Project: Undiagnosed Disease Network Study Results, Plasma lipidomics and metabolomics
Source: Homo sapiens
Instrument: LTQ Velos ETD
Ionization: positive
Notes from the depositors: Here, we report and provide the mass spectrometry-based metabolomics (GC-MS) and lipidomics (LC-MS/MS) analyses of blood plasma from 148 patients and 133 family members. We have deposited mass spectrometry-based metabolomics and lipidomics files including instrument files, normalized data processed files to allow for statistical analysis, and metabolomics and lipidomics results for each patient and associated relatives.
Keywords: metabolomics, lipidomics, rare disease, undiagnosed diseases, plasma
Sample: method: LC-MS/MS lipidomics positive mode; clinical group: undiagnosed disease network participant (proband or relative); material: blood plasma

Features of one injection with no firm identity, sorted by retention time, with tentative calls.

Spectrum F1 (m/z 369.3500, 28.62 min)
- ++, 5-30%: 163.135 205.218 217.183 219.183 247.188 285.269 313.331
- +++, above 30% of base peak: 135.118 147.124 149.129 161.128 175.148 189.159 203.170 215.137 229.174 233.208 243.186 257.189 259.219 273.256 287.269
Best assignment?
Best ion formula, uncertain: C27H45+. A better scan would help confirm this. Some main peaks are unassigned, so the spectrum may be mixed.

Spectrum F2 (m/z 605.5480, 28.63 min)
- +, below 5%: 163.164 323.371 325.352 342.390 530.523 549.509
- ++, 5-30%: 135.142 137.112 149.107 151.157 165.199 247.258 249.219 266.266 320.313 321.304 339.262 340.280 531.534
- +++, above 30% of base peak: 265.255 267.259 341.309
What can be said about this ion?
Ion formula C39H73O4+; adduct and structure open. A better scan would help confirm this.

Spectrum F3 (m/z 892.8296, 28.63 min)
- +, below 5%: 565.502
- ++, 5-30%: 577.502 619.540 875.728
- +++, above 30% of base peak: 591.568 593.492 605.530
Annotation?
Best ion formula, uncertain: C56H110NO6+. Some main peaks are unassigned, so the spectrum may be mixed.

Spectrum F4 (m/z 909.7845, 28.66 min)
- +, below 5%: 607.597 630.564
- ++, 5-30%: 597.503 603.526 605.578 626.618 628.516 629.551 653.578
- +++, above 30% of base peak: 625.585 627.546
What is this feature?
Ion formula C57H106NaO6+; adduct and structure open. A better scan would help confirm this.

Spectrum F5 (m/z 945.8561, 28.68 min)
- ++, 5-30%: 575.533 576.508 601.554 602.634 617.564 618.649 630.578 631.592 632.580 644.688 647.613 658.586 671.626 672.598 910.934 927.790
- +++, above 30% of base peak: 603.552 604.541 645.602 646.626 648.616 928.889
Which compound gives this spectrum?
Best ion formula, uncertain: C59H113N2O6+. Another ion of the same compound would help confirm this.
Assigned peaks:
- 575.533: C33H71N2O5+
- 601.554: C40H73O3+
- 604.541: C39H72O4+•
- 632.580: C37H78NO6+
- 645.602: C39H81O6+
- 671.626: C40H83N2O5+

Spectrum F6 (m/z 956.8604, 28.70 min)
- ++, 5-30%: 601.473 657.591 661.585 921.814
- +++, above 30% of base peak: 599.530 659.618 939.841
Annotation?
Best ion formula, uncertain: C61H114NO6+.

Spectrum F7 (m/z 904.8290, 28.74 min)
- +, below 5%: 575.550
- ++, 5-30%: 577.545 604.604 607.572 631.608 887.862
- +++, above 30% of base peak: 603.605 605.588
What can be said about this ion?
Ion C57H110NO6+, likely [M+NH4]+ of C57H106O6; structure open.
Assigned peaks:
- 603.605: C41H79O2+
- 604.604: C40H78NO2+
- 605.588: C40H77O3+

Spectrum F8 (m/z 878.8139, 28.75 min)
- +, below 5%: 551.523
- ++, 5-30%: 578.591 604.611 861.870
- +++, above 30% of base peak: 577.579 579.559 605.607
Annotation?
Best ion formula, uncertain: C55H108NO6+.

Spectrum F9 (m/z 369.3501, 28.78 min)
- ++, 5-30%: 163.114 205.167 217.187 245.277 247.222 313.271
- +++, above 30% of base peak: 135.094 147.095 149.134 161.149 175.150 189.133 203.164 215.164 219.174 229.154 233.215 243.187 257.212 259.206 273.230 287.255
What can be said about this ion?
Best ion formula, uncertain: C27H45+. A better scan would help confirm this. Some main peaks are unassigned, so the spectrum may be mixed.

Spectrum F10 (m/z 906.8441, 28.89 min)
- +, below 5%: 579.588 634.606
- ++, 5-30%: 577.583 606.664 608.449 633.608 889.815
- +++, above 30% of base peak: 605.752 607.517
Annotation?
Best ion formula, uncertain: C57H112NO6+.

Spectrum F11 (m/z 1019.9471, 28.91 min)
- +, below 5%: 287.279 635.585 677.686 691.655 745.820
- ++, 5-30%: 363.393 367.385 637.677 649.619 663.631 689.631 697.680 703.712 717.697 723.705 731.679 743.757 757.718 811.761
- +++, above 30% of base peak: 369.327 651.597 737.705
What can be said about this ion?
Best ion formula, uncertain: C72H123O2+. A better scan would help confirm this. Some main peaks are unassigned, so the spectrum may be mixed.

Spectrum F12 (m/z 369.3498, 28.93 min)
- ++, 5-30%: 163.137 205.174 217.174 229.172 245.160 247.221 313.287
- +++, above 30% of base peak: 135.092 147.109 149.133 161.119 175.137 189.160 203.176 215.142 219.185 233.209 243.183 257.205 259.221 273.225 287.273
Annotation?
Best ion formula, uncertain: C27H45+. A better scan would help confirm this. Some main peaks are unassigned, so the spectrum may be mixed.

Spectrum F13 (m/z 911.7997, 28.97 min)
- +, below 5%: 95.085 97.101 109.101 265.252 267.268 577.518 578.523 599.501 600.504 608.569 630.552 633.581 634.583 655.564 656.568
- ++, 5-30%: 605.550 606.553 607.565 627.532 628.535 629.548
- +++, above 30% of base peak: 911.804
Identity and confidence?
Ion C57H108NaO6+, likely [M+Na]+ of C57H108O6; structure open. Class: Glycerolipids.
Assigned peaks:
- 95.085: C7H11+
- 97.101: C7H13+
- 109.101: C8H13+
- 265.252: C18H33O+
- 267.268: C18H35O+
- 577.518: C37H69O4+
- 599.501: C37H68NaO4+
- 605.550: C39H73O4+
- 607.565: C39H75O4+
- 627.532: C39H72NaO4+
- 633.581: C41H77O4+
- 655.564: C41H76NaO4+
- 911.804: C57H108NaO6+ (precursor)

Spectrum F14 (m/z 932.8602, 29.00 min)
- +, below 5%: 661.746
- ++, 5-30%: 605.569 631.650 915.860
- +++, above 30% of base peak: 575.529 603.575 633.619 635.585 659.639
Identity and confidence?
Best ion formula, uncertain: C59H114NO6+.

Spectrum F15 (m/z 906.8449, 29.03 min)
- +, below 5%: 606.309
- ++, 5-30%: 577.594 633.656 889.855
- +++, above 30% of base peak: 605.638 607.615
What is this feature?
Best ion formula, uncertain: C57H112NO6+. A better scan would help confirm this. Some main peaks are unassigned, so the spectrum may be mixed.

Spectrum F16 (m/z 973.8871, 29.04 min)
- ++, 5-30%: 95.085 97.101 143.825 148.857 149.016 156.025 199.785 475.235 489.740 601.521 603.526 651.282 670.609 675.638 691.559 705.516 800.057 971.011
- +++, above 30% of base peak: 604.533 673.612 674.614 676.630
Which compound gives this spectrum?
Best ion formula, uncertain: C61H117N2O6+. Another ion of the same compound would help confirm this.

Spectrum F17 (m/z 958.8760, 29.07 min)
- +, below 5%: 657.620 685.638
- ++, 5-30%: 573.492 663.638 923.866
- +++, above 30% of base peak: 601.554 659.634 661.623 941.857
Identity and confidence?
Best ion formula, uncertain: C61H116NO6+.
Assigned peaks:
- 601.554: C40H73O3+
- 659.634: C44H83O3+

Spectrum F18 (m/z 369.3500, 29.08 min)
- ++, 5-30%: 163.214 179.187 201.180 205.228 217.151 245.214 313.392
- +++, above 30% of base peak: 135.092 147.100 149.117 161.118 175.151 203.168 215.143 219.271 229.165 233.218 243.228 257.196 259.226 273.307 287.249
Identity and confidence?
Best ion formula, uncertain: C27H45+. A better scan would help confirm this. Some main peaks are unassigned, so the spectrum may be mixed.

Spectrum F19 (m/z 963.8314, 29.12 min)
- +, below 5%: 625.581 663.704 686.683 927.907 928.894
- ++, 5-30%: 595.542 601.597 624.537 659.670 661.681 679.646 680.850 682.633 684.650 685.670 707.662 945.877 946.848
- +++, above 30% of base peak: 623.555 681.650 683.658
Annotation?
Best ion formula, uncertain: C61H112NaO6+.
Assigned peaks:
- 623.555: C37H76NaO5+
- 659.670: C45H87O2+
- 681.650: C45H86NaO2+
- 685.670: C43H89O5+

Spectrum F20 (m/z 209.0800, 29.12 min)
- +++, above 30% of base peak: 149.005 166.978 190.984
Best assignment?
Ion formula C11H13O4+; adduct and structure open. A better scan would help confirm this. Some main peaks are unassigned, so the spectrum may be mixed.

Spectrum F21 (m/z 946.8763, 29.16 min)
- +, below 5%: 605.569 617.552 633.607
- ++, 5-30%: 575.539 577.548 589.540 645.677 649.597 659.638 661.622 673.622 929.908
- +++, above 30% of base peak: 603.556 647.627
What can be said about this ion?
Best ion formula, uncertain: C60H116NO6+.

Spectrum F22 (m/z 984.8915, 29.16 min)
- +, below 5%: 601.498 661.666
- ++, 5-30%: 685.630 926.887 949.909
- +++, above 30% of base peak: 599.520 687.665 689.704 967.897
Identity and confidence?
Best ion formula, uncertain: C63H118NO6+.
